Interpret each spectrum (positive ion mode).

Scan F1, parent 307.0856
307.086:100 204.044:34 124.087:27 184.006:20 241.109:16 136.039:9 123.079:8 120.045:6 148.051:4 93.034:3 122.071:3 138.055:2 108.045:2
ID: [M+H]+ of C13H14N4O3S, probably Cc1cc(C)nc(NS(=O)(=O)c2ccc(NC=O)cc2)n1. Class: Benzene and substituted derivatives. (p = 0.73). Elutes at 120 s.
Assigned peaks: 307.086: C13H15N4O3S+ precursor | 241.109: C13H13N4O+ | 204.044: C6H10N3O3S+ | 184.006: C7H6NO3S+ (*S(=O)(=O)c1ccc(NC=O)cc1) | 148.051: C7H6N3O+ | 138.055: C7H8NO2+ | 136.039: C7H6NO2+ | 124.087: C6H10N3+ (*Nc1nc(C)cc(C)n1) | 123.079: C6H9N3+• | 122.071: C6H8N3+ (*Nc1nc(C)cc(C)n1) | 120.045: C7H6NO+ (*c1ccc(NC=O)cc1) | 108.045: C6H6NO+ | 93.034: C6H5O+
Structure candidates for C13H14N4O3S [M+H]+, most likely first: Cc1cc(C)nc(NS(=O)(=O)c2ccc(NC=O)cc2)n1 73% | something else 27%

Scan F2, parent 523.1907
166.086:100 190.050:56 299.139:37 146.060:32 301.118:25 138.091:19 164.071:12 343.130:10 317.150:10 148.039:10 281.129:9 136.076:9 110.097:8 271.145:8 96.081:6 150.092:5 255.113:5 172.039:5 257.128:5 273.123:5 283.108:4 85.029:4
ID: Tentative composition C24H31N2O11+. (p = 0.58). Elutes at 124 s.
Assigned peaks: 343.130: C18H19N2O5+ | 317.150: C17H21N2O4+ | 301.118: C16H17N2O4+ | 299.139: C17H19N2O3+ | 283.108: C16H15N2O3+ | 281.129: C17H17N2O2+ | 273.123: C15H17N2O3+ | 271.145: C16H19N2O2+ | 257.128: C15H17N2O2+ | 255.113: C15H15N2O2+ | 190.050: C10H8NO3+ | 172.039: C10H6NO2+ | 166.086: C9H12NO2+ | 164.071: C9H10NO2+ | 150.092: C9H12NO+ | 148.039: C8H6NO2+ | 146.060: C9H8NO+ | 138.091: C8H12NO+ | 136.076: C8H10NO+ | 110.097: C7H12N+ | 96.081: C6H10N+ | 85.029: C4H5O2+

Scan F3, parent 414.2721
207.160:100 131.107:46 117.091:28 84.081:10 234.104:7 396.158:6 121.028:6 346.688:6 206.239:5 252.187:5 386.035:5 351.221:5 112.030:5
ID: Tentative composition C18H40NO9+. (p = 0.64). Elutes at 125 s.
Assigned peaks: 207.160: C10H23O4+ | 131.107: C7H15O2+ | 121.028: C7H5O2+ | 117.091: C6H13O2+

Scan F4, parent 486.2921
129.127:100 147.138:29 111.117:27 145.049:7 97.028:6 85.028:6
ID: Likely formula C21H40O11 ([M+NH4]+, ion C21H44NO11+). (p = 0.89). Elutes at 126 s.
Assigned peaks: 147.138: C8H19O2+ | 145.049: C6H9O4+ | 129.127: C8H17O+ | 111.117: C8H15+ | 97.028: C5H5O2+ | 85.028: C4H5O2+

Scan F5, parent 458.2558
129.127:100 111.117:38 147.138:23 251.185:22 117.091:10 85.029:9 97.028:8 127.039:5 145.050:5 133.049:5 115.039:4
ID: Ranked ion formulas (unconfirmed): C26H36NO6+ 0.27. Small ions: 147.138 C8H19O2+, 129.127 C8H17O+, 127.039 C6H7O3+, 117.091 C6H13O2+, 111.117 C8H15+, 97.028 C5H5O2+, 85.029 C4H5O2+. Elutes at 126 s.

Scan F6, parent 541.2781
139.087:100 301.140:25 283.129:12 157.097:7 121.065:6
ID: Ranked ion formulas (unconfirmed): C27H37N6O6+ 0.22; C26H41N2O10+ 0.10. Small ions: 157.097 C7H13N2O2+, 139.087 C7H11N2O+, 121.065 C8H9O+. Elutes at 128 s.

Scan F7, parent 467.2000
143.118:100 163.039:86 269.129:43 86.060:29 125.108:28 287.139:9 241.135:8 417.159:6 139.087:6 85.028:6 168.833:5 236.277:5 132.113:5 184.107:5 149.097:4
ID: Small ions: 143.118 C7H15N2O+, 125.108 C7H13N2+, 86.060 C4H8NO+, 85.028 C4H5O2+. Elutes at 129 s.

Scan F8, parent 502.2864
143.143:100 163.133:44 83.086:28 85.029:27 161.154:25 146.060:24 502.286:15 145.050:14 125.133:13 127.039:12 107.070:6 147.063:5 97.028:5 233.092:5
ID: Tentative composition C21H44NO12+. (p = 0.51). Elutes at 131 s.
Assigned peaks: 502.286: C21H44NO12+ precursor | 163.133: C8H19O3+ | 161.154: C9H21O2+ | 145.050: C6H9O4+ | 143.143: C9H19O+ | 127.039: C6H7O3+ | 125.133: C9H17+ | 107.070: C4H11O3+ | 97.028: C5H5O2+ | 85.029: C4H5O2+ | 83.086: C6H11+

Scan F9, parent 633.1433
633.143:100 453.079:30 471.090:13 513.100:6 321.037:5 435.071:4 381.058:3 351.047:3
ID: [M+Na]+ of C27H30O16; a weak lead is Lutonarin, O=c1cc(-c2ccc(O)c(O)c2)oc2cc(OC3OC(CO)C(O)C(O)C3O)c(C3OC(CO)C(O)C(O)C3O)c(O)c12 or something close to it. (p = 0.53). Elutes at 132 s.
Assigned peaks: 633.143: C27H30NaO16+ precursor | 513.100: C23H22NaO12+ | 471.090: C21H20NaO11+ | 453.079: C21H18NaO10+ | 381.058: C18H14NaO8+ | 351.047: C17H12NaO7+ | 321.037: C16H10NaO6+
Structure candidates for C27H30O16 [M+Na]+, most likely first: Lutonarin, O=c1cc(-c2ccc(O)c(O)c2)oc2cc(OC3OC(CO)C(O)C(O)C3O)c(C3OC(CO)C(O)C(O)C3O)c(O)c12 20% | Meloside L, O=c1cc(-c2ccc(O)c(O)c2)oc2cc(O)c(C3OC(CO)C(O)C(O)C3OC3OC(CO)C(O)C(O)C3O)c(O)c12 6% | 2''-O-Galactopyranosylorientin, O=c1cc(-c2ccc(O)c(O)c2)oc2c(C3OC(CO)C(O)C(O)C3OC3OC(CO)C(O)C(O)C3O)c(O)cc(O)c12 4% | something else 70%

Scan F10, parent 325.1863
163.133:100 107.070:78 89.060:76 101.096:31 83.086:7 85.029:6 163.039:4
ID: Likely CCCCOCCOCCOC1OC(CO)C(O)C(O)C1O or a close isomer (C14H28O8, [M+H]+). Class: Organooxygen compounds. (p = 0.72). Elutes at 132 s.
Assigned peaks: 163.133: C8H19O3+ | 163.039: C9H7O3+ | 107.070: C4H11O3+ | 101.096: C6H13O+ | 89.060: C4H9O2+ | 85.029: C4H5O2+ | 83.086: C6H11+
Structure candidates for C14H28O8 [M+H]+, most likely first: CCCCOCCOCCOC1OC(CO)C(O)C(O)C1O 72% | something else 28%

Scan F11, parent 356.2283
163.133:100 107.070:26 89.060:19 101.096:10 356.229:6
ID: Tentative composition C15H34NO8+. (p = 0.70). Elutes at 132 s.
Assigned peaks: 356.229: C15H34NO8+ precursor | 163.133: C8H19O3+ | 107.070: C4H11O3+ | 101.096: C6H13O+ | 89.060: C4H9O2+

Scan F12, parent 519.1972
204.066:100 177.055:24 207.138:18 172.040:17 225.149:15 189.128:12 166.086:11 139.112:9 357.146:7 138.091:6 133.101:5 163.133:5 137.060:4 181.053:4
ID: Tentative composition C25H31N2O10+. This ion alone may not settle the call. (p = 0.60). Elutes at 133 s.
Assigned peaks: 357.146: C19H21N2O5+ | 225.149: C13H21O3+ | 207.138: C13H19O2+ | 204.066: C11H10NO3+ | 189.128: C13H17O+ | 177.055: C10H9O3+ | 172.040: C10H6NO2+ | 166.086: C9H12NO2+ | 163.133: C8H19O3+ | 139.112: C9H15O+ | 138.091: C8H12NO+ | 137.060: C8H9O2+ | 133.101: C10H13+

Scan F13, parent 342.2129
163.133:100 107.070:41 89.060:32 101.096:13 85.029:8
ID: Likely CCCCOCCOCCOC1OC(CO)C(O)C(O)C1O or a close isomer (C14H28O8, [M+NH4]+). (p = 0.74). Elutes at 133 s.
Assigned peaks: 163.133: C8H19O3+ | 107.070: C4H11O3+ | 101.096: C6H13O+ | 89.060: C4H9O2+ | 85.029: C4H5O2+
Structure candidates for C14H28O8 [M+NH4]+, most likely first: CCCCOCCOCCOC1OC(CO)C(O)C(O)C1O 74% | something else 26%

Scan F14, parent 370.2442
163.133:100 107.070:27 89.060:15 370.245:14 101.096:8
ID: Ranked ion formulas (unconfirmed): C16H36NO8+ 0.89. If right, neutral C16H32O8, [M+NH4]+. If C16H36NO8+: fragments: 163.133 C8H19O3+, 107.070 C4H11O3+, 101.096 C6H13O+, 89.060 C4H9O2+. Elutes at 133 s.

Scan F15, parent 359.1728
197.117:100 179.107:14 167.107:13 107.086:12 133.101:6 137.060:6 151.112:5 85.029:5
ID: Ranked ion formulas (unconfirmed): C18H23N4O4+ 0.08. Small ions: 151.112 C10H15O+, 133.101 C10H13+, 107.086 C8H11+, 85.029 C4H5O2+. Elutes at 133 s.

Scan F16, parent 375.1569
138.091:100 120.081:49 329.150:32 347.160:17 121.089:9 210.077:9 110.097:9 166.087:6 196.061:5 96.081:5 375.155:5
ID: Likely formula C19H22N2O6 ([M+H]+, ion C19H23N2O6+). (p = 0.73). Elutes at 135 s.
Assigned peaks: 375.155: C19H23N2O6+ precursor | 347.160: C18H23N2O5+ | 329.150: C18H21N2O4+ | 210.077: C10H12NO4+ | 196.061: C9H10NO4+ | 166.087: C9H12NO2+ | 138.091: C8H12NO+ | 120.081: C8H10N+ | 110.097: C7H12N+ | 96.081: C6H10N+

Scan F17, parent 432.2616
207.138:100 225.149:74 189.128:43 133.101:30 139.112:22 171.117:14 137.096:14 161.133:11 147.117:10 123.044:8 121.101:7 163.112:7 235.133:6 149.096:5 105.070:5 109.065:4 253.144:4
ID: Ranked ion formulas (unconfirmed): C21H38NO8+ 0.27. Small ions: 171.117 C13H15+, 163.112 C11H15O+, 161.133 C12H17+, 147.117 C11H15+, 139.112 C9H15O+, 137.096 C9H13O+, 133.101 C10H13+, 123.044 C7H7O2+, 121.101 C9H13+. Elutes at 136 s.

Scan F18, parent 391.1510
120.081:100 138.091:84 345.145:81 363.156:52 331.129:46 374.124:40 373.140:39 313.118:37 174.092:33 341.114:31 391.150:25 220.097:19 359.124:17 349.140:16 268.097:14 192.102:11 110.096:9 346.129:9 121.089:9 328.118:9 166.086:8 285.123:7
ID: Likely formula C19H22N2O7 ([M+H]+, ion C19H23N2O7+). (p = 0.74). Elutes at 137 s.
Assigned peaks: 391.150: C19H23N2O7+ precursor | 374.124: C19H20NO7+ | 373.140: C19H21N2O6+ | 363.156: C18H23N2O6+ | 359.124: C18H19N2O6+ | 349.140: C17H21N2O6+ | 346.129: C18H20NO6+ | 345.145: C18H21N2O5+ | 341.114: C18H17N2O5+ | 331.129: C17H19N2O5+ | 328.118: C18H18NO5+ | 313.118: C17H17N2O4+ | 285.123: C16H17N2O3+ | 268.097: C16H14NO3+ | 220.097: C12H14NO3+ | 192.102: C11H14NO2+ | 174.092: C11H12NO+ | 166.086: C9H12NO2+ | 138.091: C8H12NO+ | 120.081: C8H10N+ | 110.096: C7H12N+

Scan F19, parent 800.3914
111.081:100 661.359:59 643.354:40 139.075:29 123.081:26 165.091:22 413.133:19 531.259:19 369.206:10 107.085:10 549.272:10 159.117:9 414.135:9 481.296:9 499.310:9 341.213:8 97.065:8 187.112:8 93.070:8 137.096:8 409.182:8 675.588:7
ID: Small ions: 159.117 C12H15+, 137.096 C9H13O+, 123.081 C8H11O+, 111.081 C7H11O+, 107.085 C8H11+, 97.065 C6H9O+, 93.070 C7H9+. Elutes at 137 s.

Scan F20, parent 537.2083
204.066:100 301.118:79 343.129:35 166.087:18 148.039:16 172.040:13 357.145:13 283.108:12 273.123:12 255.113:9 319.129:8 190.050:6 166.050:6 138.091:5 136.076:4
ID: Likely formula C25H32N2O11 ([M+H]+, ion C25H33N2O11+). (p = 0.70). Elutes at 138 s.
Assigned peaks: 357.145: C19H21N2O5+ | 343.129: C18H19N2O5+ | 319.129: C16H19N2O5+ | 301.118: C16H17N2O4+ | 283.108: C16H15N2O3+ | 273.123: C15H17N2O3+ | 255.113: C15H15N2O2+ | 204.066: C11H10NO3+ | 190.050: C10H8NO3+ | 172.040: C10H6NO2+ | 166.087: C9H12NO2+ | 166.050: C8H8NO3+ | 148.039: C8H6NO2+ | 138.091: C8H12NO+ | 136.076: C8H10NO+

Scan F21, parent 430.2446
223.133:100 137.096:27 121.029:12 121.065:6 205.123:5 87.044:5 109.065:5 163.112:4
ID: Tentative composition C21H36NO8+. (p = 0.66). Elutes at 139 s.
Assigned peaks: 223.133: C13H19O3+ | 205.123: C13H17O2+ | 163.112: C11H15O+ | 137.096: C9H13O+ | 121.065: C8H9O+ | 121.029: C7H5O2+ | 109.065: C7H9O+ | 87.044: C4H7O2+

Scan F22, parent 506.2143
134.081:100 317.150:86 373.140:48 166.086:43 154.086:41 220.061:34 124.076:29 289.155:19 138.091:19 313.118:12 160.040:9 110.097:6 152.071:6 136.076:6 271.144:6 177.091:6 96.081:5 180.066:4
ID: Ranked ion formulas (unconfirmed): C24H32N3O9+ 0.32. Small ions: 154.086 C8H12NO2+, 152.071 C8H10NO2+, 138.091 C8H12NO+, 136.076 C8H10NO+, 134.081 C5H12NO3+, 124.076 C7H10NO+, 110.097 C7H12N+, 96.081 C6H10N+. Elutes at 140 s.

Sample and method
Source: Cucumis melo
Mass spectrometer: Q Exactive
Material: leaf 6
Treatment: Pseudomonas 3610
Dataset: bacterized plants
Repository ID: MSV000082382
